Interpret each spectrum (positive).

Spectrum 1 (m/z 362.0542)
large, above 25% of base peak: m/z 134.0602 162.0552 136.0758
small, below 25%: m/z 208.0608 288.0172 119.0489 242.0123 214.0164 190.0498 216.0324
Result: Best ion formula, uncertain: C16H13ClN3O5+. RT 3.7 min.
Peak formulas, by exact mass: m/z 119.0489 C8H7O+ | m/z 134.0602 C8H8NO+ | m/z 136.0758 C8H10NO+ | m/z 162.0552 C9H8NO2+ | m/z 190.0498 C10H8NO3+ | m/z 208.0608 C10H10NO4+ | m/z 214.0164 C11H5ClN3+ | m/z 216.0324 C11H7ClN3+ | m/z 288.0172 C13H7ClN3O3+ (loss of C3H6O2)

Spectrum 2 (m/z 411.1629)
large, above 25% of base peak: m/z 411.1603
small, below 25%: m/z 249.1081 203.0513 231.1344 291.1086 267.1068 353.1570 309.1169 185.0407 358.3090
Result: Best ion formula, uncertain: C18H28NaO9+. A better scan would help confirm this. RT 3.8 min.

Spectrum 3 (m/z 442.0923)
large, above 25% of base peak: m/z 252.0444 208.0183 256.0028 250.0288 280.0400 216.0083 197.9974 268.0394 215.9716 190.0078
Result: Neutral losses: C6H10O5 to 280.0400. Ranked ion formulas (unconfirmed): C17H20N3O9S+ 0.75. Top candidate: [M+H]+ of C17H19N3O9S. Assuming C17H20N3O9S+: peaks explained: 256.0028 C8H6N3O5S+, 252.0444 C10H10N3O3S+, 250.0288 C10H8N3O3S+, 197.9974 C6H4N3O3S+. RT 3.8 min.

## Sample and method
Sample origin: Piper
MS platform: Orbitrap ID-X
Preparation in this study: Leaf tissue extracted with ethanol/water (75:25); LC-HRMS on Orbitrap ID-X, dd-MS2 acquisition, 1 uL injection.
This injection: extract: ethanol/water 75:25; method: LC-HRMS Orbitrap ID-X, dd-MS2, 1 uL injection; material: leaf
Title: Piper Plants LC-HRMS Screening
Accession: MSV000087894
